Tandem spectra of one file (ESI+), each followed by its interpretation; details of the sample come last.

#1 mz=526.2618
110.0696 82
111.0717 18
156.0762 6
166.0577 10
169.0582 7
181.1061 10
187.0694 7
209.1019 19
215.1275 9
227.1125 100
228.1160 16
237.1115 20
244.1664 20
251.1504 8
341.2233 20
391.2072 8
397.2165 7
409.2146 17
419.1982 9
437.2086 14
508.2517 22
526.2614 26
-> Tentatively CC(C)CC(NC(=O)CNC(=O)C(N)CCC(=O)O)C(=O)NC(Cc1cnc[nH]1)C(=O)NC(C)C(=O)O or a related isomer (C22H35N7O8, [M+H]+). Class: Polypeptides. Confidence 0.52. RT = 158 s.
Possible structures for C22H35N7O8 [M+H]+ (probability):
  CC(C)CC(NC(=O)CNC(=O)C(N)CCC(=O)O)C(=O)NC(Cc1cnc[nH]1)C(=O)NC(C)C(=O)O, p=0.24
  CCC(C)C(NC(=O)CNC(=O)C(N)CCC(=O)O)C(=O)NC(Cc1cnc[nH]1)C(=O)NC(C)C(=O)O (in silico), p=0.03
  none of these, p=0.73
Peaks:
  110.0696: C5H8N3+
  156.0762: C6H10N3O2+
  187.0694: C7H11N2O4+
  209.1019: C9H13N4O2+
  215.1275: C12H15N4+
  227.1125: C9H15N4O3+
  244.1664: C16H22NO+
  397.2165: C17H29N6O5+
  409.2146: C18H29N6O5+
  419.1982: C19H27N6O5+
  437.2086: C19H29N6O6+ (C3H7NO2 lost)
  526.2614: C22H36N7O8+ (precursor)

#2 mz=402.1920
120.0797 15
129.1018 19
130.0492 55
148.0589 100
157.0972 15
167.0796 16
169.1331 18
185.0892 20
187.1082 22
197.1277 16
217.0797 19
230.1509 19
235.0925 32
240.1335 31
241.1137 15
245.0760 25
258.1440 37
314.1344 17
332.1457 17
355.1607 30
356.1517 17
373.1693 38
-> By mass alone: 169.1331 C9H17N2O+, 130.0492 C5H8NO3+, 129.1018 C6H13N2O+, 120.0797 C8H10N+. RT = 159 s

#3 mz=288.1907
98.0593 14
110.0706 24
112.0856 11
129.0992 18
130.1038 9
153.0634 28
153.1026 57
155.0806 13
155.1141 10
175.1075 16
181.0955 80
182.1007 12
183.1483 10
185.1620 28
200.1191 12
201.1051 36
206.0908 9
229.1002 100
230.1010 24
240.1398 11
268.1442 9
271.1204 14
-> By mass alone: 112.0856 C5H10N3+. RT = 126 s

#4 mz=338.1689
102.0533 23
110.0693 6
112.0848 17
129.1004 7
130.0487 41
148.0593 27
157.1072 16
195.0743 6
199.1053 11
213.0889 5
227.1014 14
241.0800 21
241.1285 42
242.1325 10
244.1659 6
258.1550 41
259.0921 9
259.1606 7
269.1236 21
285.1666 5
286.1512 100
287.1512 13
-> By mass alone: 130.0487 C5H8NO3+, 102.0533 C4H8NO2+. RT = 133 s

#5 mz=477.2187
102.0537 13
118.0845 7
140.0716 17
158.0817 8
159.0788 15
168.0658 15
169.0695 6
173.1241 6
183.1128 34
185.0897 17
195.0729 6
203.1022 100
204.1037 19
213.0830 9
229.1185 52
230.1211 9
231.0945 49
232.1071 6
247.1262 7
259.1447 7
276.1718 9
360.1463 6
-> Ion C19H33N4O10+, likely [M+H]+ of C19H32N4O10; structure open. RT = 163 s

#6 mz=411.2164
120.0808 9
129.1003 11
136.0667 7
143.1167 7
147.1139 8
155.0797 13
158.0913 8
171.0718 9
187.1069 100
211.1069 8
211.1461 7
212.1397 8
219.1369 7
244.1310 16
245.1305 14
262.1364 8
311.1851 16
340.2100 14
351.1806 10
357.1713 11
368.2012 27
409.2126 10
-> By mass alone: 120.0808 C8H10N+. RT = 142 s

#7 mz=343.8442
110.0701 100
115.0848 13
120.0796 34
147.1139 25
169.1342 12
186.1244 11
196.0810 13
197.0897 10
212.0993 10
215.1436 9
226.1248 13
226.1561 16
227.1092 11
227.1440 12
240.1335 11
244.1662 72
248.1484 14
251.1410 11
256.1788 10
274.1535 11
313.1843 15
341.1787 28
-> By mass alone: 120.0796 C8H10N+, 115.0848 C5H11N2O+, 110.0701 C5H8N3+. Possible markers: 120.0796 (phenylalanine immonium), 110.0701 (histidine immonium). RT = 162 s

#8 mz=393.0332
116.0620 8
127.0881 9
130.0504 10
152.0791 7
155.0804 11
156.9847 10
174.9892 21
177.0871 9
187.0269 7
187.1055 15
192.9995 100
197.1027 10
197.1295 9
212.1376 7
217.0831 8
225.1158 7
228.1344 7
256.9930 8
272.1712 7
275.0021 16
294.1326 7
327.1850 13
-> Unassigned. RT = 125 s

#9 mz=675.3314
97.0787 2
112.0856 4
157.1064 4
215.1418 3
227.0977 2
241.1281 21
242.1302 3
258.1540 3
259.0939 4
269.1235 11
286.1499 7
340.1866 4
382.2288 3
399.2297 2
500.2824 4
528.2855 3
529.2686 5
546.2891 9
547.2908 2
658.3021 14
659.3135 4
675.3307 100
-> Neutral losses: NH3 to 658.3021, C6H10O4 to 529.2686. By mass alone: 157.1064 C6H13N4O+, 112.0856 C5H10N3+. RT = 132 s

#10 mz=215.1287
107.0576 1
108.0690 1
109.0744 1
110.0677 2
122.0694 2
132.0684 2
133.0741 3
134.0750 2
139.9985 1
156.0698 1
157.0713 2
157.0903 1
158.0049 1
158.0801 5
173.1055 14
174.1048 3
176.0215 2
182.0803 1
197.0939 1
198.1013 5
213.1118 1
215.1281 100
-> Best ion formula, uncertain: C12H15N4+. Confidence 0.51. RT = 158 s.
Peaks:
  109.0744: C6H9N2+
  122.0694: C6H8N3+ (C6H7N lost)
  133.0741: C8H9N2+ (C4H6N2 lost)
  173.1055: C11H13N2+ (CH2N2 lost)
  198.1013: C12H12N3+ (NH3 lost)
  215.1281: C12H15N4+ (precursor)

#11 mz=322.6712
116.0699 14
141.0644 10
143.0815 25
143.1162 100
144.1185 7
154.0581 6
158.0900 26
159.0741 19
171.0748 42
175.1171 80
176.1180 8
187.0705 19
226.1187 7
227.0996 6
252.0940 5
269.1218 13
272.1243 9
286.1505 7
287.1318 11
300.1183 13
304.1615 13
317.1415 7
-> By mass alone: 116.0699 C5H10NO2+. RT = 141 s

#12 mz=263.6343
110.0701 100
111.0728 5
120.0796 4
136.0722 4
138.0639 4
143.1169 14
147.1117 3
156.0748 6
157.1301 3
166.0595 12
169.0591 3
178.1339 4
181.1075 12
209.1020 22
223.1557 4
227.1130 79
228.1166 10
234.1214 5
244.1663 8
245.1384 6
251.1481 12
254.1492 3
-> No annotation. RT = 159 s

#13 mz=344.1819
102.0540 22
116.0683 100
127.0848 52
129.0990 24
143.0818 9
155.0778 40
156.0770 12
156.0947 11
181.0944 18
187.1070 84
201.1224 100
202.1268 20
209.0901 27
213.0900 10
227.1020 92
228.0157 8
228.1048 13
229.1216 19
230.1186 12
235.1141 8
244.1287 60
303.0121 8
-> Best ion formula, uncertain: C15H26N3O6+. Confidence 0.87. RT = 130 s.
Peaks:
  102.0540: C4H8NO2+
  127.0848: C6H11N2O+
  181.0944: C9H13N2O2+
  187.1070: C8H15N2O3+
  201.1224: C9H17N2O3+
  209.0901: C10H13N2O3+
  213.0900: C14H13O2+
  227.1020: C10H15N2O4+

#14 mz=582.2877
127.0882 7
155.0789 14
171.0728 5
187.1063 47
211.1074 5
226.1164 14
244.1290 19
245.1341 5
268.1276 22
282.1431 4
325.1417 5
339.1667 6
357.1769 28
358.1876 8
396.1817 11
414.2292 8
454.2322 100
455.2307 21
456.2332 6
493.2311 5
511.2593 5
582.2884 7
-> Ion C25H40N7O9+, likely [M+H]+ of C25H39N7O9; structure open. Confidence 0.73. RT = 148 s.
Possible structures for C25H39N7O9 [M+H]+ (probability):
  CC(N)C(=O)NCC(=O)N1CCCC1C(=O)N1CC(O)CC1C(=O)NCC(=O)N1CCCC1C(=O)NC(C)C(=O)O (in silico), p=0.16
  none of these, p=0.84
Peaks:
  155.0789: C5H9N5O+•
  187.1063: C8H15N2O3+
  226.1164: C10H16N3O3+
  244.1290: C11H14N7+
  325.1417: C20H21O4+
  339.1667: C20H23N2O3+
  357.1769: C20H25N2O4+
  358.1876: C23H24N3O+
  582.2884: C25H40N7O9+ (precursor)

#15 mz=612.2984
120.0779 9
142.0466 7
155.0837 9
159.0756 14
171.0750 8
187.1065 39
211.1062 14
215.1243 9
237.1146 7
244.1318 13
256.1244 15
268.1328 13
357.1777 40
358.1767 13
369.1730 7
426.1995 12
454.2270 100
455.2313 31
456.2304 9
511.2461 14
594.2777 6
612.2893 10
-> Best ion formula, uncertain: C26H42N7O10+. Confidence 0.68. RT = 161 s.
Peaks:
  155.0837: C12H11+
  159.0756: C6H11N2O3+
  171.0750: C7H11N2O3+
  187.1065: C8H15N2O3+
  211.1062: C10H15N2O3+
  244.1318: C15H18NO2+
  357.1777: C20H25N2O4+
  426.1995: C23H28N3O5+
  511.2461: C22H35N6O8+
  612.2893: C26H42N7O10+ (precursor)

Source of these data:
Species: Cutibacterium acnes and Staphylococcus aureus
MS platform: maXis
Preparation in this study: Supernatant adsorbed on XAD16 resin (4 h shaking), eluted with methanol, freeze-dried, resuspended; UPLC C18 (Kinetex 50x2.1 mm), maXis Q-TOF, ESI positive.
Method: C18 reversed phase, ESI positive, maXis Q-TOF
Treatment: coculture
Setting: anaerobic culture
Material: culture supernatant XAD16 extract
Medium: BHI liquid medium
Strain: KPA171202 and JE2
Study: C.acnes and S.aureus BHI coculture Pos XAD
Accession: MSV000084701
